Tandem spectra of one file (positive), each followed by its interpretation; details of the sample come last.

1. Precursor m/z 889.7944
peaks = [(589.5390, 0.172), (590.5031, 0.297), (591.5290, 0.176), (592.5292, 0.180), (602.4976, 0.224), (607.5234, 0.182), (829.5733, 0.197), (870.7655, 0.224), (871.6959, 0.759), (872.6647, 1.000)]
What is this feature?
Best ion formula, uncertain: C55H105N2O6+. Another ion of the same compound would help confirm this. RT = 27.5 min

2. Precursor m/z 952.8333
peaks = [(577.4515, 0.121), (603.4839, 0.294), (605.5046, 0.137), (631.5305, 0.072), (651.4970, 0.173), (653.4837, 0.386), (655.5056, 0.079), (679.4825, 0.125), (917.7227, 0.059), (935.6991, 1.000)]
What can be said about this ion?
Best ion formula, uncertain: C61H110NO6+. Much of the strong signal is not assigned to this ion. RT = 27.8 min

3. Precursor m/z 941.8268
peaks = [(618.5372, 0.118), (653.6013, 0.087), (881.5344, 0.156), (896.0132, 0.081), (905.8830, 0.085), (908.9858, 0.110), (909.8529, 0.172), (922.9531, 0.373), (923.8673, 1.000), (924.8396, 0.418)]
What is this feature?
Best ion formula, uncertain: C59H109N2O6+. Another ion of the same compound would help confirm this. RT = 27.6 min

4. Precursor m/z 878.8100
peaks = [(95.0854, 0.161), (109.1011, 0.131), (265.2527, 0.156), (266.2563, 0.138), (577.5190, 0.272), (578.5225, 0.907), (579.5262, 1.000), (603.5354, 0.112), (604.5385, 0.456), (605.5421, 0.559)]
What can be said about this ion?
By mass alone: 109.1011 C8H13+, 95.0854 C7H11+. RT = 27.9 min

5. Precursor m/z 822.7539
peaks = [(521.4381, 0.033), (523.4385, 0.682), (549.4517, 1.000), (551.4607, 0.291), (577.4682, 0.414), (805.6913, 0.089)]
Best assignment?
Best ion formula, uncertain: C51H100NO6+. Much of the strong signal is not assigned to this ion. RT = 27.6 min

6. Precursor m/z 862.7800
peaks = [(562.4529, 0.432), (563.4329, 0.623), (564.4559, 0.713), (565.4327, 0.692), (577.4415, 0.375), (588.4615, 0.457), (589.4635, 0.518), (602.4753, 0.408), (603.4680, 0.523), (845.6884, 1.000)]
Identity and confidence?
Best ion formula, uncertain: C54H102NO6+. What was isolated is the M+2 isotope of that ion. RT = 27.4 min

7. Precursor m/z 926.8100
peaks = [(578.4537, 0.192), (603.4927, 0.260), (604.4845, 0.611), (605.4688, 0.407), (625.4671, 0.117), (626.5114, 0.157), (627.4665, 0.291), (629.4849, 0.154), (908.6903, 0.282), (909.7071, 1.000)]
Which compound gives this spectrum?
Best ion formula, uncertain: C59H106NO6+. What was isolated is the M+2 isotope of that ion. RT = 27.5 min

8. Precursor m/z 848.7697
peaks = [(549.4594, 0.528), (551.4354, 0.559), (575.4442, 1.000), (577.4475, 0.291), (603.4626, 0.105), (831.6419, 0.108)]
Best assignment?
Best ion formula, uncertain: C53H102NO6+. A better scan would help confirm this. Much of the strong signal is not assigned to this ion. RT = 27.5 min

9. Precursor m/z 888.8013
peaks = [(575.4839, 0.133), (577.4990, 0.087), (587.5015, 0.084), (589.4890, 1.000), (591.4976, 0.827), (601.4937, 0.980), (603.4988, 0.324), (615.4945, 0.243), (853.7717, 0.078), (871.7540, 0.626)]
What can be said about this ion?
Ion formula C56H106NO6+; adduct and structure open. Much of the strong signal is not assigned to this ion. RT = 27.9 min

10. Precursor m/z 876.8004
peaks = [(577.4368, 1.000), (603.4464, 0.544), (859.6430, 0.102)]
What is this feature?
Best ion formula, uncertain: C55H106NO6+. Much of the strong signal is not assigned to this ion. RT = 27.9 min

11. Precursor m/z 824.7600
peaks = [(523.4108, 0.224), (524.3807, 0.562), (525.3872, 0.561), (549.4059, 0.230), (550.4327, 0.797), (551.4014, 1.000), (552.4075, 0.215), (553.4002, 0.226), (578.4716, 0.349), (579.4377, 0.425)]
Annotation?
Best ion formula, uncertain: C51H100NO6+. What was isolated is the M+2 isotope of that ion. RT = 27.5 min

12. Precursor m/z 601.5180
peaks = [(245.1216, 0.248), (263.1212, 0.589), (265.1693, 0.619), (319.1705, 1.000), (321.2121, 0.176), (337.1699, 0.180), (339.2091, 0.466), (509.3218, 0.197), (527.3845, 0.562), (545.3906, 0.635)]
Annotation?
Best ion formula, uncertain: C39H69O4+. A better scan would help confirm this. Much of the strong signal is not assigned to this ion. RT = 27.6 min

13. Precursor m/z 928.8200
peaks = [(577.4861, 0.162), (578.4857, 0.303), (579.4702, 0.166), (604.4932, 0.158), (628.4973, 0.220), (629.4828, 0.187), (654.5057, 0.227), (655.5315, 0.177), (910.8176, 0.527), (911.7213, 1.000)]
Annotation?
Best ion formula, uncertain: C59H108NO6+. What was isolated is the M+2 isotope of that ion. RT = 27.7 min

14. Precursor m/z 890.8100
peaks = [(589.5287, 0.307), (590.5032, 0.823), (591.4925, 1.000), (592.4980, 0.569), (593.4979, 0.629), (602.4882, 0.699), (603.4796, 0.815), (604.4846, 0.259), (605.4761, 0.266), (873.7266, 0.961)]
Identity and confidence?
Best ion formula, uncertain: C56H106NO6+. What was isolated is the M+2 isotope of that ion. RT = 27.8 min

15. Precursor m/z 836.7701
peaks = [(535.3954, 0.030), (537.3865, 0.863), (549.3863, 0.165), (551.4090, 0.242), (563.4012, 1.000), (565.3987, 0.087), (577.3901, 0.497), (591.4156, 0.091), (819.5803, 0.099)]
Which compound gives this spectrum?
Best ion formula, uncertain: C52H102NO6+. Much of the strong signal is not assigned to this ion. RT = 27.7 min

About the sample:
Acquired on: LTQ Velos ETD
Run type: pooled QC
Method: LC-MS/MS lipidomics, positive mode
Study: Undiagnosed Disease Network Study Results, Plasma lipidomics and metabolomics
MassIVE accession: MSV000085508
